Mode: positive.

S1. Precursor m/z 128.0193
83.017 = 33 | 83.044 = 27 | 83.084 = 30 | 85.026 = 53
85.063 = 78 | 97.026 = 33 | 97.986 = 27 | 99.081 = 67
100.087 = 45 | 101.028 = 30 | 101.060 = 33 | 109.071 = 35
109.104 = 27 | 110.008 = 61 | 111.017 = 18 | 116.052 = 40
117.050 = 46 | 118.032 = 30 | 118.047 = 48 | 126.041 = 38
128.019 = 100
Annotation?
Losses from the precursor: H2O to 110.008. Formula: undetermined. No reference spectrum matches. Retention time: 1.0 min.

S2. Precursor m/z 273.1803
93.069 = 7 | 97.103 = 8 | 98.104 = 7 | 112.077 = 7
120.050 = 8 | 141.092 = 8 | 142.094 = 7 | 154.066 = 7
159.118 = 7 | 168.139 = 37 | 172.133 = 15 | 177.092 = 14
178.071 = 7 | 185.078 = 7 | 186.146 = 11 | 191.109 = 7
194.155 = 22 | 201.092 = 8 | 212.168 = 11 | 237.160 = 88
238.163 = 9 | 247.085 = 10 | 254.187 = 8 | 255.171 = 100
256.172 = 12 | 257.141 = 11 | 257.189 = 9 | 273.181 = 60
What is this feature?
Best ion formula, uncertain: C13H25N2O4+. Retention time: 3.6 min.
Peak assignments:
273.181 = C13H25N2O4+ (precursor)
255.171 = C13H23N2O3+ loss of H2O
237.160 = C13H21N2O2+ loss of 2 H2O
194.155 = C12H20NO+ loss of CH5NO3
177.092 = C11H13O2+ loss of C2H12N2O2
172.133 = C9H18NO2+ loss of C4H7NO2
168.139 = C10H18NO+ loss of C3H7NO3
93.069 = C7H9+ loss of C6H16N2O4

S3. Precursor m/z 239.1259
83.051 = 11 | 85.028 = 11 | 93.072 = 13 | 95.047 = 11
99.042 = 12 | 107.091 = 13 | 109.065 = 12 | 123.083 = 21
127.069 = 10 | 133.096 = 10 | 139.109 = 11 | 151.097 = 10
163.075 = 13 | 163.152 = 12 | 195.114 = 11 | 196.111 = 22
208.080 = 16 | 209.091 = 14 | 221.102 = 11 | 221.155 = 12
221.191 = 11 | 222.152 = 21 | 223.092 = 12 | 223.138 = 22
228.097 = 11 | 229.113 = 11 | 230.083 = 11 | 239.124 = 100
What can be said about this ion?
Best ion formula, uncertain: C11H20NaO4+. This ion alone may not settle the call. Some main peaks are unassigned, so the spectrum may be mixed. Retention time: 4.6 min.

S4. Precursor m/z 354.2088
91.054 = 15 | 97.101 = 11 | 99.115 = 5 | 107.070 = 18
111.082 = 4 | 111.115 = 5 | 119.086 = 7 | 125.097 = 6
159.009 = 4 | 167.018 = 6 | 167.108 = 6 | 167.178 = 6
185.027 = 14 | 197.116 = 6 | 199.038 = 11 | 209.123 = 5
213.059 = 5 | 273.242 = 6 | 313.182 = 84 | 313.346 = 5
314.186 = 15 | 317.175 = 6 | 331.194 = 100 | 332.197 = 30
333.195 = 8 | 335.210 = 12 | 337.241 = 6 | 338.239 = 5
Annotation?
Low-mass fragments fit 119.086 C9H11+, 107.070 C4H11O3+, 97.101 C7H13+, 91.054 C7H7+. Formula: undetermined. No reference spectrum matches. Retention time: 5.1 min.

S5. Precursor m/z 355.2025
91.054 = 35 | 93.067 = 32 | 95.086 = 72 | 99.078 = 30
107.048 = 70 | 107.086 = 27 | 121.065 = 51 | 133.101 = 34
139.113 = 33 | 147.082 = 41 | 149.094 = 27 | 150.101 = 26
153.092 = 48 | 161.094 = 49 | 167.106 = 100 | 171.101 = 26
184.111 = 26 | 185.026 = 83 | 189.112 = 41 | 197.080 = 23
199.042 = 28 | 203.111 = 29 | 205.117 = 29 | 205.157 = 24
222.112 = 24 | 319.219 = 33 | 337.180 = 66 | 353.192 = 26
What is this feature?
Low-mass fragments fit 139.113 C9H15O+, 133.101 C10H13+, 107.086 C8H11+, 95.086 C7H11+, 91.054 C7H7+. Commonly read as 91.054 (benzyl or tropylium), though other structures fit. Formula: undetermined. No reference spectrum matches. Retention time: 5.0 min.

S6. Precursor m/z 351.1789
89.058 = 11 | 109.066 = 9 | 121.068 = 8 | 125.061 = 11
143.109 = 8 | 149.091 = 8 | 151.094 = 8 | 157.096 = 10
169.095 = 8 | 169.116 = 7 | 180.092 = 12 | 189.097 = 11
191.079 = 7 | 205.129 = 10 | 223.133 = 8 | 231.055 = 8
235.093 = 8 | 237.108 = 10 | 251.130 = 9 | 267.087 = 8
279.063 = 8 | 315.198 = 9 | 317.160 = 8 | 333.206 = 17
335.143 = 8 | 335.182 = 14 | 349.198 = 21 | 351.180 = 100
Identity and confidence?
Best ion formula, uncertain: C17H28NaO6+. The call may need more than this one scan. Retention time: 3.6 min.

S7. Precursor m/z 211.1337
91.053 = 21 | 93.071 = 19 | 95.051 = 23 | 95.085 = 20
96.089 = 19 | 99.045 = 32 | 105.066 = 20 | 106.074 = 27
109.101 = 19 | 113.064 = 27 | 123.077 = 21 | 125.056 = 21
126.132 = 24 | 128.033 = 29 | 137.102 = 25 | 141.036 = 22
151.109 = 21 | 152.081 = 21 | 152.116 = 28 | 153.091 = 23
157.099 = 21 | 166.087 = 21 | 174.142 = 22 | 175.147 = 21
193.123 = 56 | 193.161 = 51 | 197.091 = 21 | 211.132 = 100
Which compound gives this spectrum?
Ion formula C12H19O3+; adduct and structure open. Some main peaks are unassigned, so the spectrum may be mixed. Retention time: 4.9 min.

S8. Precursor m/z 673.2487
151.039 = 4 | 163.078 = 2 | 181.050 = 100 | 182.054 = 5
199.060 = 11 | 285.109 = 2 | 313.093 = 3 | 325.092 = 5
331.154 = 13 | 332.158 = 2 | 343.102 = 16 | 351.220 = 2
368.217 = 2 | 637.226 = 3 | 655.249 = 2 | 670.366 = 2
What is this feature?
Best ion formula, uncertain: C34H41O14+. Class: Tannins. Retention time: 3.8 min.
Peak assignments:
343.102 = C15H19O9+
331.154 = C19H23O5+
325.092 = C15H17O8+
199.060 = C9H11O5+
181.050 = C9H9O4+

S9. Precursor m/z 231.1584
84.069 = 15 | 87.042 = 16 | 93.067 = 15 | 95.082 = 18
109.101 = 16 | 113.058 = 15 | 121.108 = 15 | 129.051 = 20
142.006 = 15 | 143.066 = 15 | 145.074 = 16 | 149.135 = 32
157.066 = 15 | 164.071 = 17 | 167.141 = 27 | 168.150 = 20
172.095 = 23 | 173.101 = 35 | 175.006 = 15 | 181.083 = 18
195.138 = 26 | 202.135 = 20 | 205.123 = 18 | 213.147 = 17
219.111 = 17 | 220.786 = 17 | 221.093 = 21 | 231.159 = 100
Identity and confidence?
Ion formula C12H23O4+; adduct and structure open. A better scan would help confirm this. Some main peaks are unassigned, so the spectrum may be mixed. Retention time: 4.5 min.

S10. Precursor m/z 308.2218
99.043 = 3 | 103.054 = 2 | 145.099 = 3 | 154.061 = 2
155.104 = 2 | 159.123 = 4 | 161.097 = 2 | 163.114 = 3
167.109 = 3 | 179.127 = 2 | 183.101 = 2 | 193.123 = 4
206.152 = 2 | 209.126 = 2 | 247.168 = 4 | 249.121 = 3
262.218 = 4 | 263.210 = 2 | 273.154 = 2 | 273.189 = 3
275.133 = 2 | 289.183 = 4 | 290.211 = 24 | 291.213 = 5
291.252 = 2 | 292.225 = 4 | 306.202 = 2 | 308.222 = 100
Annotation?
C18H30NO3+; most likely C18H29NO3 as [M+H]+. No structure assigned. Retention time: 4.6 min.
Peak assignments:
308.222 = C18H30NO3+ (precursor)
290.211 = C18H28NO2+ loss of H2O
262.218 = C17H28NO+ loss of CH2O2
247.168 = C16H23O2+ loss of C2H7NO
193.123 = C12H17O2+ loss of C6H13NO
183.101 = C10H15O3+ loss of C8H15N
161.097 = C11H13O+ loss of C7H17NO2
103.054 = C8H7+
99.043 = C5H7O2+
Structure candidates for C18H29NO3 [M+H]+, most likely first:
O=C(O)CC1(CN2CC3(CCCCC3)CC2=O)CCCCC1, p=37%
not listed, p=63%

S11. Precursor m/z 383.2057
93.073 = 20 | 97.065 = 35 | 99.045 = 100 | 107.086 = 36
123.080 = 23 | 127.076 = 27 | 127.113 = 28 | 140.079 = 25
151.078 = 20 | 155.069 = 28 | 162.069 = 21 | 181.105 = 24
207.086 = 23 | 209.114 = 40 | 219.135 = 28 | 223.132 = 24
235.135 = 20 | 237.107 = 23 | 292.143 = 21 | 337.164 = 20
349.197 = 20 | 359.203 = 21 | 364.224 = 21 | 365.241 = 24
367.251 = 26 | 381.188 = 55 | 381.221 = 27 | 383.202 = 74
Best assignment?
Losses from the precursor: C2H6O to 337.164, C3H9NO2 to 292.143. Low-mass fragments fit 127.076 C7H11O2+, 107.086 C8H11+, 99.045 C5H7O2+, 97.065 C6H9O+. Formula: undetermined. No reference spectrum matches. Retention time: 4.1 min.

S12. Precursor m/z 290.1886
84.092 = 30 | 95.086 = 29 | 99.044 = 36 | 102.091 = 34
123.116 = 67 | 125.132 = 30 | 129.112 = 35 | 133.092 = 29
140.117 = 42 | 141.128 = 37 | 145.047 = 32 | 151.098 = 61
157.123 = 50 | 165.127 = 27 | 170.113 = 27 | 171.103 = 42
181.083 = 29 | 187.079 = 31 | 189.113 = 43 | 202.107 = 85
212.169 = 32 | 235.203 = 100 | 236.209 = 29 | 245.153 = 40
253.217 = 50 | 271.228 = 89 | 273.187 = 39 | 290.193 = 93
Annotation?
Low-mass fragments fit 157.123 C9H17O2+, 141.128 C9H17O+, 125.132 C9H17+, 95.086 C7H11+. Formula: undetermined. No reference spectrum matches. Retention time: 4.6 min.

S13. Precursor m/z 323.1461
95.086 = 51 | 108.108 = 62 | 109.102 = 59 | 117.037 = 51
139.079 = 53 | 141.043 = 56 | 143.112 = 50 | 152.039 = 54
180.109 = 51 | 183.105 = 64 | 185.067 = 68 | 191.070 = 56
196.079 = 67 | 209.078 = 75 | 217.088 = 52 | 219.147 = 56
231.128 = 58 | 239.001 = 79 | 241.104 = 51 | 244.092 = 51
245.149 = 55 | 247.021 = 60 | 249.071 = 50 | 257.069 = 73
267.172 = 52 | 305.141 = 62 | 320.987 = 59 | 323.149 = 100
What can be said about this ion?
Best ion formula, uncertain: C15H24NaO6+. The call may need more than this one scan. Some main peaks are unassigned, so the spectrum may be mixed. Retention time: 2.5 min.

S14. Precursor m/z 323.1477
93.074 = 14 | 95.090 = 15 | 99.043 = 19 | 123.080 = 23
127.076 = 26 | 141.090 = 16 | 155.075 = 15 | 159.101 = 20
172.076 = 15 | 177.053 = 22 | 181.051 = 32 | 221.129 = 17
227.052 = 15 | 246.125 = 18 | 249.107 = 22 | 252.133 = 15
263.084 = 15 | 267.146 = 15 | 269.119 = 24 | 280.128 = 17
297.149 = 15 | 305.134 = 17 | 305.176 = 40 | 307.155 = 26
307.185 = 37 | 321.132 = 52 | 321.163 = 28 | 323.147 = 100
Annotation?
Best ion formula, uncertain: C15H24NaO6+. The call may need more than this one scan. Retention time: 3.2 min.

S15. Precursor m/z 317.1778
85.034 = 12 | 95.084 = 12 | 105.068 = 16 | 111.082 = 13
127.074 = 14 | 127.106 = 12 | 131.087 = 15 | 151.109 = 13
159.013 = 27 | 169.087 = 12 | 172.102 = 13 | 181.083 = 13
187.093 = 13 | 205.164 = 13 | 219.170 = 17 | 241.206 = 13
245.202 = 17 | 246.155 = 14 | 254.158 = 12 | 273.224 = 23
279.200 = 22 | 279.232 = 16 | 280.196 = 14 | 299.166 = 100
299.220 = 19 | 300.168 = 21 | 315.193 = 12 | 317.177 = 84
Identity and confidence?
Losses from the precursor: H2O to 299.166. Low-mass fragments fit 111.082 C7H11O+. Formula: undetermined. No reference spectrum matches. Retention time: 5.0 min.

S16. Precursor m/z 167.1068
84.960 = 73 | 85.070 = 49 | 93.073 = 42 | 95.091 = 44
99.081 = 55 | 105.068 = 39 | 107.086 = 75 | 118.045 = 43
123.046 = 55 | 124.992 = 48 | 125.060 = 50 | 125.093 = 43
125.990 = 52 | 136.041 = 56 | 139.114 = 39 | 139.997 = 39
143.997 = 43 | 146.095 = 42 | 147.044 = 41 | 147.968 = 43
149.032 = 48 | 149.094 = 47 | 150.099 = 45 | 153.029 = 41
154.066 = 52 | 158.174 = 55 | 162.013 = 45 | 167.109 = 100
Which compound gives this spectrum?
C10H15O2+; most likely C10H14O2 as [M+H]+. No structure assigned. Some main peaks are unassigned, so the spectrum may be mixed. Retention time: 1.4 min.

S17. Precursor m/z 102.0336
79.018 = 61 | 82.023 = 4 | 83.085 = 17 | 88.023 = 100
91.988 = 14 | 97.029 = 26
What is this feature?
Formula: undetermined. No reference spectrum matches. Retention time: 1.7 min.

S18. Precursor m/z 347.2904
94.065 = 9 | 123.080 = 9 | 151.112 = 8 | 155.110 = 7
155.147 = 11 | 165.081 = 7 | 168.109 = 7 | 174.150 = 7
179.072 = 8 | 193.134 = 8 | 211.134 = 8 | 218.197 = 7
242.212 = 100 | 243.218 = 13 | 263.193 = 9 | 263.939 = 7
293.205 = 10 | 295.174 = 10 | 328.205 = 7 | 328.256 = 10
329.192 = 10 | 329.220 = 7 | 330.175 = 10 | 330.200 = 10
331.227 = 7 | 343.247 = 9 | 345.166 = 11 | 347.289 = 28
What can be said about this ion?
Low-mass fragments fit 174.150 C9H20NO2+, 94.065 C6H8N+. Candidate ion formulas, none certain: C18H39N2O4+ 0.14. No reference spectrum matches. Retention time: 4.8 min.

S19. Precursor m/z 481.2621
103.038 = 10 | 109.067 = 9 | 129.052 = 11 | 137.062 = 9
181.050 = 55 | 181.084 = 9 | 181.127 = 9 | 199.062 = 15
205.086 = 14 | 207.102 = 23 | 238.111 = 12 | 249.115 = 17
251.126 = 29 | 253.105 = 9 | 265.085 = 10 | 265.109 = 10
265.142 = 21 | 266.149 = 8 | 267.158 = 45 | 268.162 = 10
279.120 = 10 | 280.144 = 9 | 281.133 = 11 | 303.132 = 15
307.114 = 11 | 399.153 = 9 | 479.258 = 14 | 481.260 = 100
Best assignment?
Ion formula C20H42NaO11+; adduct and structure open. This ion alone may not settle the call. Retention time: 3.1 min.

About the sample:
Listed for the study as a whole: Homo sapiens, environmental samples
Instrument: maXis
Preparation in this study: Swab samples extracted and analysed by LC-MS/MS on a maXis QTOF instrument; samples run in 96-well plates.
Sample metadata: material: house wall surface
Title: Amazon skin and environmental samples
